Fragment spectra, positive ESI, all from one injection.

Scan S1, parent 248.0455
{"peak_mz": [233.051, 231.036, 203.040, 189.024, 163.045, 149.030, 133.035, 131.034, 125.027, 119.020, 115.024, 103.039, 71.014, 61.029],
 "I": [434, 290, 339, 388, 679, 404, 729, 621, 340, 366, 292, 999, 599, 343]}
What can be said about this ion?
Low-mass fragments fit 103.039 C4H7O3+. Energy setting: 27.5.

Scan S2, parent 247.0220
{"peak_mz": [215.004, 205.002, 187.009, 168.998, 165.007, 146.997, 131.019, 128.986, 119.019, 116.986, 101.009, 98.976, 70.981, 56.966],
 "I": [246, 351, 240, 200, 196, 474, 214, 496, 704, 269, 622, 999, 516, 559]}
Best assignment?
No annotation. Energy setting: 27.5.

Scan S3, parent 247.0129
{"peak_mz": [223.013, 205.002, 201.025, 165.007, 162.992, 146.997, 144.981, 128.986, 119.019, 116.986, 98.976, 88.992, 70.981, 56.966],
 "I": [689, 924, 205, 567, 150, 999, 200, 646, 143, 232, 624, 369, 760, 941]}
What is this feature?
Reads as calcium adduct ion (CaC7H11O7+). Energy setting: 27.5.

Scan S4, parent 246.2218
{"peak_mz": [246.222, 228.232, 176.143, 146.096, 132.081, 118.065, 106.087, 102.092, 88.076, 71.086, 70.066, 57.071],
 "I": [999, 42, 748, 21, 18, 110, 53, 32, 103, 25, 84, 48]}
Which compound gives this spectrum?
Likely formula C17H27N ([M+H]+, ion C17H28N+). Energy setting: 27.5.
Peak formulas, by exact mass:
  m/z 57.071 C4H9+
  m/z 70.066 C4H8N+
  m/z 118.065 C8H8N+
  m/z 176.143 C12H18N+ (loss of C5H10)
  m/z 246.222 C17H28N+ precursor

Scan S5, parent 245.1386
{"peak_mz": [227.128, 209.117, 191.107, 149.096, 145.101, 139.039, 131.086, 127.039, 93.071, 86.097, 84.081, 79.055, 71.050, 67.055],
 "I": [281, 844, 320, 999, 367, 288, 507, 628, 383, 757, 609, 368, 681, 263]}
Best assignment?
Losses from the precursor: H2O to 227.128, 2 H2O to 209.117, 3 H2O to 191.107. Low-mass fragments fit 127.039 C6H7O3+, 93.071 C7H9+, 86.097 C5H12N+, 84.081 C5H10N+, 79.055 C6H7+. Energy setting: 27.5.

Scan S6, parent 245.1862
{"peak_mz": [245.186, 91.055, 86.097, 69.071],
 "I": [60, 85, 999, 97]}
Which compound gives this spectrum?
Tentatively H-Leu-Ile-OH, CCC(C)C(NC(=O)C(N)CC(C)C)C(=O)O or a related isomer (C12H24N2O3, [M+H]+). Energy setting: 27.5.
Peak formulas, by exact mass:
  m/z 69.071 C5H9+
  m/z 86.097 C5H12N+
  m/z 91.055 C7H7+
  m/z 245.186 C12H25N2O3+ precursor
Possible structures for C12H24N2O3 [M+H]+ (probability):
  Isoleucylisoleucine, CCC(C)C(N)C(=O)NC(C(=O)O)C(C)CC 6%
  Leucylleucine, CC(C)CC(N)C(=O)NC(CC(C)C)C(=O)O 5%
  H-Leu-Ile-OH, CCC(C)C(NC(=O)C(N)CC(C)C)C(=O)O 5%
  H-Ile-Leu-OH, CCC(C)C(N)C(=O)NC(CC(C)C)C(=O)O 4%
  other 80%

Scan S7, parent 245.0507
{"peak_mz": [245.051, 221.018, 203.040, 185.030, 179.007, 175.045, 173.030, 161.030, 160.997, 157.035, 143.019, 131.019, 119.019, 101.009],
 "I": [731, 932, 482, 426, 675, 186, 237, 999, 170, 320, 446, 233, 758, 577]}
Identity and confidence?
Losses from the precursor: C2H2O to 203.040, C2H4O2 to 185.030. Energy setting: 27.5.

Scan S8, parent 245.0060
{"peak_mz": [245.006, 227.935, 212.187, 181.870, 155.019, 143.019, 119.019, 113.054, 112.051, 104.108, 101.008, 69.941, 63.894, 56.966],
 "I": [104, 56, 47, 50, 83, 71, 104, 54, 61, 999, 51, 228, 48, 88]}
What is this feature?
Low-mass fragments fit 112.051 C4H6N3O+. Energy setting: 27.5.

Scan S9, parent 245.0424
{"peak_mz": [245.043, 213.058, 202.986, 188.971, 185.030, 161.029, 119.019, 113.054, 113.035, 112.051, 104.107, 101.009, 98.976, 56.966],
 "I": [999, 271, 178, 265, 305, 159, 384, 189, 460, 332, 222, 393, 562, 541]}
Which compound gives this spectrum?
Low-mass fragments fit 113.035 C4H5N2O2+, 112.051 C4H6N3O+. Energy setting: 27.5.

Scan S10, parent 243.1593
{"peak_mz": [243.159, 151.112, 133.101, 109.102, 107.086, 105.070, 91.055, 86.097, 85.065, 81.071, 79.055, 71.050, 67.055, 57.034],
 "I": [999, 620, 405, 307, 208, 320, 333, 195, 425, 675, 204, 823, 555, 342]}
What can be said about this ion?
Low-mass fragments fit 151.112 C10H15O+, 109.102 C8H13+, 107.086 C8H11+, 86.097 C5H12N+, 85.065 C5H9O+, 81.071 C6H9+, 79.055 C6H7+. Energy setting: 27.5.

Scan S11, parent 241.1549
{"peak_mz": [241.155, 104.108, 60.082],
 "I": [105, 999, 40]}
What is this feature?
Ion formula probably C12H21N2O3+. Energy setting: 27.5.
Peak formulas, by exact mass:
  m/z 60.082 C3H10N+
  m/z 104.108 C5H14NO+
  m/z 241.155 C12H21N2O3+ precursor

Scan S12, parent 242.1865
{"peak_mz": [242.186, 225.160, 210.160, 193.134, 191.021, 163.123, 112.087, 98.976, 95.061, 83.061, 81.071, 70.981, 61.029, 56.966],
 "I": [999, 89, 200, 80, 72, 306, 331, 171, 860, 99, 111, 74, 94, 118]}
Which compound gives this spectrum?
Likely formula C12H23N3O2 ([M+H]+, ion C12H24N3O2+). Energy setting: 27.5.
Peak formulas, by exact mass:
  m/z 61.029 C2H5O2+
  m/z 81.071 C6H9+
  m/z 83.061 C4H7N2+
  m/z 95.061 C5H7N2+
  m/z 112.087 C5H10N3+
  m/z 163.123 C10H15N2+ (loss of C2H9NO2)
  m/z 193.134 C11H17N2O+ (loss of CH7NO)
  m/z 210.160 C11H20N3O+ (loss of CH4O)
  m/z 225.160 C12H21N2O2+ (loss of NH3)
  m/z 242.186 C12H24N3O2+ precursor

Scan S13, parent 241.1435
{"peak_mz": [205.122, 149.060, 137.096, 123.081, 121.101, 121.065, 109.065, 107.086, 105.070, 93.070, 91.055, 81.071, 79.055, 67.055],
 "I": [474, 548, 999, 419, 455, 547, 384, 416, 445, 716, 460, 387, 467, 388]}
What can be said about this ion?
Losses from the precursor: 2 H2O to 205.122. Low-mass fragments fit 137.096 C9H13O+, 123.081 C8H11O+, 121.101 C9H13+, 121.065 C8H9O+, 109.065 C7H9O+, 107.086 C8H11+, 105.070 C8H9+, 93.070 C7H9+, 91.055 C7H7+, 81.071 C6H9+, 79.055 C6H7+. Energy setting: 27.5.

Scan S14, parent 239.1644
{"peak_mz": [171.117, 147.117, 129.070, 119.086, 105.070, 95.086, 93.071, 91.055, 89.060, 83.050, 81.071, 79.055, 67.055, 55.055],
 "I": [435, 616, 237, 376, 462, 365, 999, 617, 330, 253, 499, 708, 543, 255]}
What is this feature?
Likely formula C14H22O3 ([M+H]+, ion C14H23O3+). Energy setting: 27.5.
Peak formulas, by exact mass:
  m/z 55.055 C4H7+
  m/z 67.055 C5H7+
  m/z 79.055 C6H7+
  m/z 81.071 C6H9+
  m/z 83.050 C5H7O+
  m/z 91.055 C7H7+
  m/z 93.071 C7H9+
  m/z 95.086 C7H11+
  m/z 105.070 C8H9+
  m/z 119.086 C9H11+
  m/z 129.070 C10H9+
  m/z 147.117 C11H15+ (loss of C3H8O3)
  m/z 171.117 C13H15+ (loss of CH8O3)

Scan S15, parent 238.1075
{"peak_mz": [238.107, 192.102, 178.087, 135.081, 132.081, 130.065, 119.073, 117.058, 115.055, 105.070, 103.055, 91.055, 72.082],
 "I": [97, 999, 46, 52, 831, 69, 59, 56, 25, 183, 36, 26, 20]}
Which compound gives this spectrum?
Tentatively 2-[(2-methoxyacetyl)amino]-3-phenylpropanoic acid, COCC(=O)NC(Cc1ccccc1)C(=O)O or a related isomer (C12H15NO4, [M+H]+). Class: Carboxylic acids and derivatives. Energy setting: 27.5.
Peak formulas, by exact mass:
  m/z 105.070 C8H9+
  m/z 130.065 C9H8N+
  m/z 132.081 C9H10N+
  m/z 135.081 C9H11O+
  m/z 178.087 C10H12NO2+ (loss of C2H4O2)
  m/z 192.102 C11H14NO2+ (loss of CH2O2)
  m/z 238.107 C12H16NO4+ precursor
Possible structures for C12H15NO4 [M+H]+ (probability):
  2-[(2-methoxyacetyl)amino]-3-phenylpropanoic acid, COCC(=O)NC(Cc1ccccc1)C(=O)O 34%
  N-lactoyl-phenylalanine, CC(O)C(=O)NC(Cc1ccccc1)C(=O)O 5%
  other 61%

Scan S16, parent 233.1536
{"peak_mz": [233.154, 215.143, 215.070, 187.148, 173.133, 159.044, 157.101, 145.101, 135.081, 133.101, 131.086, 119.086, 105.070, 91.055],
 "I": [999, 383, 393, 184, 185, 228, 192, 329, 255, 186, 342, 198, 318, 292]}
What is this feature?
Ion formula C15H21O2+; adduct and structure open. Energy setting: 27.5.
Peak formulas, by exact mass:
  m/z 91.055 C7H7+
  m/z 105.070 C8H9+
  m/z 119.086 C9H11+
  m/z 131.086 C10H11+
  m/z 133.101 C10H13+
  m/z 135.081 C9H11O+ (loss of C6H10O)
  m/z 145.101 C11H13+ (loss of C4H8O2)
  m/z 157.101 C12H13+ (loss of C3H8O2)
  m/z 173.133 C13H17+ (loss of C2H4O2)
  m/z 187.148 C14H19+ (loss of CH2O2)
  m/z 215.143 C15H19O+ (loss of H2O)
  m/z 233.154 C15H21O2+ precursor

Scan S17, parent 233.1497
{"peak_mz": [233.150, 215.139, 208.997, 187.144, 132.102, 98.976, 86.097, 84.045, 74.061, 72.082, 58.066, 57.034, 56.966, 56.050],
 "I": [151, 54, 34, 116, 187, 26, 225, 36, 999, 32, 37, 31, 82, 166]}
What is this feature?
Likely formula C10H20N2O4 ([M+H]+, ion C10H21N2O4+). Class: Carboxylic acids and derivatives. Energy setting: 27.5.
Peak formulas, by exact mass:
  m/z 56.050 C3H6N+
  m/z 74.061 C3H8NO+
  m/z 86.097 C5H12N+
  m/z 132.102 C6H14NO2+
  m/z 187.144 C9H19N2O2+ (loss of CH2O2)
  m/z 215.139 C10H19N2O3+ (loss of H2O)
  m/z 233.150 C10H21N2O4+ precursor
Possible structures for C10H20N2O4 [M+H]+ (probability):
  Threonylleucine, CC(C)CC(NC(=O)C(N)C(C)O)C(=O)O 30%
  Thr-Ile, CCC(C)C(NC(=O)C(N)C(C)O)C(=O)O 10%
  other 60%

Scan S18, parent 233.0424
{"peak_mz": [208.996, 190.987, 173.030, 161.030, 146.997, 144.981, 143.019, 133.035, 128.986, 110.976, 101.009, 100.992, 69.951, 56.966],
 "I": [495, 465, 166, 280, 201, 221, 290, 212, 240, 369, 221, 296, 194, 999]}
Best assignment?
Reads as calcium adduct ion (CaC4H14N2O5Na+). Energy setting: 27.5.

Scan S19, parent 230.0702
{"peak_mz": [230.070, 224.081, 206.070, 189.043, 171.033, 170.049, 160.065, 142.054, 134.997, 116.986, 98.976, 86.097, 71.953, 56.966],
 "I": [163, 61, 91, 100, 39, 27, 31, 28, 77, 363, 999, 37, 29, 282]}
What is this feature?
Reads as calcium adduct ion (CaC8H16NO4+). Energy setting: 27.5.

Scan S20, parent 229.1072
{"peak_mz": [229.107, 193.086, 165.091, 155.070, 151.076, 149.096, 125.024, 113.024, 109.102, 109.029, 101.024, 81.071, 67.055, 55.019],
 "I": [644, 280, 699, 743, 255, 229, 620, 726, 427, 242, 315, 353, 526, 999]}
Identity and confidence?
Likely formula C11H16O5 ([M+H]+, ion C11H17O5+). Energy setting: 27.5.
Peak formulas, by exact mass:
  m/z 55.019 C3H3O+
  m/z 67.055 C5H7+
  m/z 81.071 C6H9+
  m/z 101.024 C4H5O3+
  m/z 109.029 C6H5O2+
  m/z 109.102 C8H13+
  m/z 113.024 C5H5O3+
  m/z 125.024 C6H5O3+
  m/z 149.096 C10H13O+ (loss of CH4O4)
  m/z 151.076 C9H11O2+ (loss of C2H6O3)
  m/z 155.070 C8H11O3+ (loss of C3H6O2)
  m/z 165.091 C10H13O2+ (loss of CH2O2 + H2O)
  m/z 193.086 C11H13O3+ (loss of 2 H2O)
  m/z 229.107 C11H17O5+ precursor

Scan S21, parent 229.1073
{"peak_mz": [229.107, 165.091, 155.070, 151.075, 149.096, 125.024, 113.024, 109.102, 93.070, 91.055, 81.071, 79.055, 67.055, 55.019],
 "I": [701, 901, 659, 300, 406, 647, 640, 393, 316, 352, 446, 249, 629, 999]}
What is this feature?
Likely formula C11H16O5 ([M+H]+, ion C11H17O5+). Energy setting: 27.5.
Peak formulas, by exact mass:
  m/z 55.019 C3H3O+
  m/z 67.055 C5H7+
  m/z 79.055 C6H7+
  m/z 81.071 C6H9+
  m/z 91.055 C7H7+
  m/z 93.070 C7H9+
  m/z 109.102 C8H13+
  m/z 113.024 C5H5O3+
  m/z 125.024 C6H5O3+
  m/z 149.096 C10H13O+ (loss of CH4O4)
  m/z 151.075 C9H11O2+ (loss of C2H6O3)
  m/z 155.070 C8H11O3+ (loss of C3H6O2)
  m/z 165.091 C10H13O2+ (loss of CH2O2 + H2O)
  m/z 229.107 C11H17O5+ precursor

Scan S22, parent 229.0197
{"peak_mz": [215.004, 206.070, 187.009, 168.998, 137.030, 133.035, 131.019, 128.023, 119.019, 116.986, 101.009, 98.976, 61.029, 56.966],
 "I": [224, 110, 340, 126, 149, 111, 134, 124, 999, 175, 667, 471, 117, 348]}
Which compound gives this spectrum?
Losses from the precursor: C2H2O to 187.009, C2H4O2 to 168.998. Energy setting: 27.5.

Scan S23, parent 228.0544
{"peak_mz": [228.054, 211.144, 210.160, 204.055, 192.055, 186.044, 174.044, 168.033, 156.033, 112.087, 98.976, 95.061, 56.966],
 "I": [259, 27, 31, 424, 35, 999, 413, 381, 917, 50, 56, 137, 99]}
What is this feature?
Reads as calcium adduct ion (CaC8H14NO4+). Energy setting: 27.5.

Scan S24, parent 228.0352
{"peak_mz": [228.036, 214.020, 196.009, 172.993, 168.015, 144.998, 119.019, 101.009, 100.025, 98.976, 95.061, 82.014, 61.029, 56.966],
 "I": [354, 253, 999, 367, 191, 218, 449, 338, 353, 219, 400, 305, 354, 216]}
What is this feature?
Losses from the precursor: CH4O to 196.009, C2H4O2 to 168.015. Energy setting: 27.5.

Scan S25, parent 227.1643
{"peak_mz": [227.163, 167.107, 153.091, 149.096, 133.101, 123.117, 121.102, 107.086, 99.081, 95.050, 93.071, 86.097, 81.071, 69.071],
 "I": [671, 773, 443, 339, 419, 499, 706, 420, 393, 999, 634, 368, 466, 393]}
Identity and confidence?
Low-mass fragments fit 123.117 C9H15+, 121.102 C9H13+, 107.086 C8H11+, 99.081 C6H11O+, 95.050 C6H7O+, 93.071 C7H9+, 81.071 C6H9+. Energy setting: 27.5.

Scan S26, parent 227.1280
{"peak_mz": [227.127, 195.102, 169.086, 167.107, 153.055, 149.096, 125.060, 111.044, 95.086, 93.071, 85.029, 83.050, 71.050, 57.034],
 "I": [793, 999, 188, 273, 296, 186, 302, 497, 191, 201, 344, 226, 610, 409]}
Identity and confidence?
Losses from the precursor: CH4O to 195.102, C2H4O2 to 167.107, C5H8O4 to 95.086. Low-mass fragments fit 153.055 C8H9O3+, 149.096 C10H13O+, 125.060 C7H9O2+, 111.044 C6H7O2+, 95.086 C7H11+, 93.071 C7H9+, 85.029 C4H5O2+, 83.050 C5H7O+. Energy setting: 27.5.

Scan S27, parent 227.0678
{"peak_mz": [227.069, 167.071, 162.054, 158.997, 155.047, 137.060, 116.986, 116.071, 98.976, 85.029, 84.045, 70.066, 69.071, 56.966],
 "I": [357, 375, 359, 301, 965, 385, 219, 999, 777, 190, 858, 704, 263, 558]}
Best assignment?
Low-mass fragments fit 116.071 C5H10NO2+, 85.029 C4H5O2+, 84.045 C4H6NO+. Energy setting: 27.5.

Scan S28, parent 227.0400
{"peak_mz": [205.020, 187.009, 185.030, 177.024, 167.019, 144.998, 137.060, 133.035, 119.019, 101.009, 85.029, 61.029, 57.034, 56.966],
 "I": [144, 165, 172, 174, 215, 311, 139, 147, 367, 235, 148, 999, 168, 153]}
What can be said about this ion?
Losses from the precursor: C2H2O to 185.030, C2H4O2 to 167.019. Energy setting: 27.5.

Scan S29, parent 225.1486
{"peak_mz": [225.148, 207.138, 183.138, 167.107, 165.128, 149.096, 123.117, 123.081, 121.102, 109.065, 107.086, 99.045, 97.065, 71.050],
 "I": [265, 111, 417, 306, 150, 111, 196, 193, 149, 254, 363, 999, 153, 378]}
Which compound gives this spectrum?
Likely formula C13H20O3 ([M+H]+, ion C13H21O3+). Energy setting: 27.5.
Peak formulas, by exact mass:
  m/z 71.050 C4H7O+
  m/z 97.065 C6H9O+
  m/z 99.045 C5H7O2+
  m/z 107.086 C8H11+
  m/z 109.065 C7H9O+
  m/z 121.102 C9H13+
  m/z 123.081 C8H11O+
  m/z 123.117 C9H15+
  m/z 149.096 C10H13O+ (loss of C3H8O2)
  m/z 165.128 C11H17O+ (loss of C2H4O2)
  m/z 167.107 C10H15O2+ (loss of C3H6O)
  m/z 183.138 C11H19O2+ (loss of C2H2O)
  m/z 207.138 C13H19O2+ (loss of H2O)
  m/z 225.148 C13H21O3+ precursor

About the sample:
Study organism: Solanum nigrum
Instrument: Q Exactive
Data set: Reference metabolome of Solanum nigrum, several tissues, redundant spectra removed
